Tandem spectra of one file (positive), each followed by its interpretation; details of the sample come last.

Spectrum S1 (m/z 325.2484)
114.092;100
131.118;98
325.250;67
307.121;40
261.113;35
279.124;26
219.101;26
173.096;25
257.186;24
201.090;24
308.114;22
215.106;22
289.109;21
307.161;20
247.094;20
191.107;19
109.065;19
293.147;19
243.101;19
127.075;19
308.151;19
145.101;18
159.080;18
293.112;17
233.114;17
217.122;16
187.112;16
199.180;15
By mass alone: 145.101 C11H13+, 131.118 C6H15N2O+, 127.075 C7H11O2+, 114.092 C6H12NO+, 109.065 C7H9O+. Observed at 258 s.

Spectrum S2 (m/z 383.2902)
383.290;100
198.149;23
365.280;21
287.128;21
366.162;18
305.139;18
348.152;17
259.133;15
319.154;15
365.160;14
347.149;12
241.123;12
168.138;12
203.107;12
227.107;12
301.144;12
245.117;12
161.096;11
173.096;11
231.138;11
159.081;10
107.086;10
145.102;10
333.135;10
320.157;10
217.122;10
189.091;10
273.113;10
Tentative composition C21H39N2O4+. Observed at 360 s.

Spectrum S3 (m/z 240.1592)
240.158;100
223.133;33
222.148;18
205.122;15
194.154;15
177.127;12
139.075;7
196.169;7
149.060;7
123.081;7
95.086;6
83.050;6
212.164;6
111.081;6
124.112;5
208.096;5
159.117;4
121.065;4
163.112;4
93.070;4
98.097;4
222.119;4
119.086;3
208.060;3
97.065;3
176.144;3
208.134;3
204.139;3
Neutral losses: NH3 to 223.133, H2O + NH3 to 205.122, CO2 to 196.169, CH2O2 to 194.154. By mass alone: 163.112 C11H15O+, 124.112 C8H14N+, 123.081 C8H11O+, 121.065 C8H9O+, 119.086 C9H11+, 111.081 C7H11O+, 98.097 C6H12N+, 97.065 C6H9O+, 95.086 C7H11+, 93.070 C7H9+, 83.050 C5H7O+. Observed at 375 s.

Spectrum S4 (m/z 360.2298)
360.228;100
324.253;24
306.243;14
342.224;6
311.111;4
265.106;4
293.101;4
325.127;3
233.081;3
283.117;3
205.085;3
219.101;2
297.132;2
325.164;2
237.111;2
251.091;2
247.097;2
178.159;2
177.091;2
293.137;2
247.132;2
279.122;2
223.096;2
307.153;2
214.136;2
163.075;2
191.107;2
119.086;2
By mass alone: 119.086 C9H11+. Observed at 390 s.

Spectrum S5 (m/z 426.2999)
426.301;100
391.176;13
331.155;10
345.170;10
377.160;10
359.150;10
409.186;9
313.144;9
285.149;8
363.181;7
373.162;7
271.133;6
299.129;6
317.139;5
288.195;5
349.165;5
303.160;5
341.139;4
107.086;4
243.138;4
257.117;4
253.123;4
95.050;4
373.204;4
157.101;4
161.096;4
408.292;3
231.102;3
Neutral losses: H2O to 408.292. By mass alone: 157.101 C12H13+, 107.086 C8H11+, 95.050 C6H7O+. Observed at 454 s.

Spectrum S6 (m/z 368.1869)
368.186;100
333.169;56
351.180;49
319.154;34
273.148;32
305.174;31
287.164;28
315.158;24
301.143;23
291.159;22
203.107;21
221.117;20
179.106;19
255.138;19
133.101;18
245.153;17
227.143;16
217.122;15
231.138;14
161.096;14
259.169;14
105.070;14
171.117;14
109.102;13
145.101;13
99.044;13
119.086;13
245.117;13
Tentative composition C17H31NNaO4S+. Another ion of the same compound would help confirm this. Observed at 488 s.

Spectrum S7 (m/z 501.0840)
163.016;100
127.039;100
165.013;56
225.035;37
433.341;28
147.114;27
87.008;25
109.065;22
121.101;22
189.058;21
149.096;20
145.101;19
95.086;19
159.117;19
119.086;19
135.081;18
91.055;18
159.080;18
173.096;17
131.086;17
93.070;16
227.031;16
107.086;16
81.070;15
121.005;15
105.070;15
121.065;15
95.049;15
By mass alone: 159.117 C12H15+, 149.096 C10H13O+, 147.114 C6H15N2O2+, 145.101 C11H13+, 135.081 C9H11O+, 131.086 C10H11+, 127.039 C6H7O3+, 121.101 C9H13+, 121.065 C8H9O+, 119.086 C9H11+, 109.065 C7H9O+, 107.086 C8H11+, 105.070 C8H9+, 95.086 C7H11+, 95.049 C6H7O+, 93.070 C7H9+, 91.055 C7H7+, 87.008 C3H3O3+, 81.070 C6H9+. Observed at 518 s.

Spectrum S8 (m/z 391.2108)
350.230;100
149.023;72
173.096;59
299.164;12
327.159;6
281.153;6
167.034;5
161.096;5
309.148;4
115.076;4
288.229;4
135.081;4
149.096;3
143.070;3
Ion C22H31O6+, likely [M+H]+ of C22H30O6; structure open. Observed at 533 s.
Annotated peaks: 149.023 C8H5O3+; 161.096 C11H13O+; 167.034 C8H7O4+; 173.096 C12H13O+; 327.159 C20H23O4+ loss of C2H8O2

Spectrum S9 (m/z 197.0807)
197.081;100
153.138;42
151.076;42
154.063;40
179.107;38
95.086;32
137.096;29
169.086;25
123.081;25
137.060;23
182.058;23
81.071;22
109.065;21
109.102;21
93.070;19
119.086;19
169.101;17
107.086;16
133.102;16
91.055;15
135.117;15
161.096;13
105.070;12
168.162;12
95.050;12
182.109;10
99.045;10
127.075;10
Ion C10H13O4+, likely [M+H]+ of C10H12O4; structure open. Observed at 536 s.
Annotated peaks: 81.071 C6H9+; 91.055 C7H7+; 93.070 C7H9+; 95.050 C6H7O+; 95.086 C7H11+; 99.045 C5H7O2+ loss of C5H6O2; 105.070 C8H9+ loss of C2H4O4; 107.086 C8H11+ loss of C2H2O4; 109.065 C7H9O+ loss of C3H4O3; 109.102 C8H13+ loss of C2O4; 119.086 C9H11+ loss of CH2O4; 123.081 C8H11O+ loss of C2H2O3; 127.075 C7H11O2+ loss of C3H2O2; 137.060 C8H9O2+ loss of C2H4O2; 151.076 C9H11O2+ loss of CH2O2; 154.063 C8H10O3+•; 169.086 C9H13O3+ loss of CO; 182.058 C9H10O4+•; 197.081 C10H13O4+ precursor
Possible structures for C10H12O4 [M+H]+ (probability): Cantharidin, CC12C(=O)OC(=O)C1(C)C1CCC2O1 29%; 2,6-dimethoxy-3,5-dimethylcyclohexa-2,5-diene-1,4-dione, COC1=C(C)C(=O)C(C)=C(OC)C1=O 6%; COC1=C(CO)C(=O)C(C)=C(C)C1=O 5%; other 60%

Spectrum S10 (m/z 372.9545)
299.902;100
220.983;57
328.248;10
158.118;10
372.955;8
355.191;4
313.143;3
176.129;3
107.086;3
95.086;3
Ion C13H15Br2N2O+, likely [M+H]+ of C13H14Br2N2O; structure open. Observed at 537 s.

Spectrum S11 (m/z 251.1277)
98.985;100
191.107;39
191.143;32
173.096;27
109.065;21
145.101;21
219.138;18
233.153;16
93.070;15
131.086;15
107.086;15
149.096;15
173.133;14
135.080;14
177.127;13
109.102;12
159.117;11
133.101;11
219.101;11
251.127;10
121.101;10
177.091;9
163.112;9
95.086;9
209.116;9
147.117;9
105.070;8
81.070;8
Composition C14H19O4+; not identified further. Observed at 557 s.
Annotated peaks: 81.070 C6H9+; 93.070 C7H9+; 95.086 C7H11+; 105.070 C8H9+; 107.086 C8H11+; 109.065 C7H9O+; 109.102 C8H13+; 121.101 C9H13+; 131.086 C10H11+; 133.101 C10H13+; 135.080 C9H11O+; 145.101 C11H13+; 147.117 C11H15+; 149.096 C10H13O+; 159.117 C12H15+ loss of C2H4O4; 163.112 C11H15O+ loss of C3H4O3; 173.096 C12H13O+ loss of C2H6O3; 173.133 C13H17+ loss of CH2O4; 177.091 C11H13O2+ loss of C3H6O2; 177.127 C12H17O+ loss of C2H2O3; 191.107 C12H15O2+ loss of C2H4O2; 219.101 C13H15O3+ loss of CH4O; 251.127 C14H19O4+ precursor

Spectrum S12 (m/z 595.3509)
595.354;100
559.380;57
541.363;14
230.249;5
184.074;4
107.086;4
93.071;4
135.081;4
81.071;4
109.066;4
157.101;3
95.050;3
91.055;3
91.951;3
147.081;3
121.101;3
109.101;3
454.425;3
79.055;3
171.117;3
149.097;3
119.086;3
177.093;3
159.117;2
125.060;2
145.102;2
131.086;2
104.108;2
By mass alone: 157.101 C12H13+, 135.081 C9H11O+, 109.066 C7H9O+, 107.086 C8H11+, 95.050 C6H7O+, 93.071 C7H9+, 91.055 C7H7+, 81.071 C6H9+. Observed at 563 s.

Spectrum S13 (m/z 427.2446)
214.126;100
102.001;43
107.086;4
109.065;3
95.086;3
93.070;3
Tentative composition C24H36NaO5+. The call may need more than this one scan. Much of the strong signal is not assigned to this ion. Observed at 566 s.

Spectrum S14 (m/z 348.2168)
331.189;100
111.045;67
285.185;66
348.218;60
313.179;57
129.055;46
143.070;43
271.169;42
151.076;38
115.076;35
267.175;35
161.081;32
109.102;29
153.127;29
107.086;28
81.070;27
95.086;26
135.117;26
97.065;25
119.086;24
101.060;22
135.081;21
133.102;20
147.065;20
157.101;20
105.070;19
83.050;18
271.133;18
Composition C20H30NO4+; not identified further. Observed at 581 s.
Annotated peaks: 81.070 C6H9+; 83.050 C5H7O+; 95.086 C7H11+; 97.065 C6H9O+; 101.060 C5H9O2+; 105.070 C8H9+; 107.086 C8H11+; 109.102 C8H13+; 111.045 C6H7O2+; 115.076 C6H11O2+; 119.086 C9H11+; 129.055 C6H9O3+; 133.102 C10H13+; 135.081 C9H11O+; 135.117 C10H15+; 143.070 C7H11O3+; 147.065 C6H11O4+; 151.076 C9H11O2+; 153.127 C10H17O+; 157.101 C12H13+; 161.081 C7H13O4+; 267.175 C19H23O+ loss of CH7NO3; 271.133 C17H19O3+ loss of C3H11NO; 271.169 C18H23O2+ loss of C2H7NO2; 285.185 C19H25O2+ loss of CH5NO2; 348.218 C20H30NO4+ precursor

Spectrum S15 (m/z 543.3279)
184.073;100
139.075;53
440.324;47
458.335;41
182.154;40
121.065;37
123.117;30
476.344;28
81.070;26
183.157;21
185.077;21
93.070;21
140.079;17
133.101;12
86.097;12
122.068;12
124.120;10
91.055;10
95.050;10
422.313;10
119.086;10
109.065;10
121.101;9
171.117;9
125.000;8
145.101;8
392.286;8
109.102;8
Ion C28H49NO7P+, likely [M+H]+ of C28H48NO7P; structure open. The selected precursor is its M+1 isotope peak. Observed at 583 s.

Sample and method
Source given for the study: environmental samples
Mass spectrometer: Q Exactive
This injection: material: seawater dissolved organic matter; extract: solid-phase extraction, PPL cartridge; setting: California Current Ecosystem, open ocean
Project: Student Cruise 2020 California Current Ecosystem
Keywords: DOM, Ocean, CCE
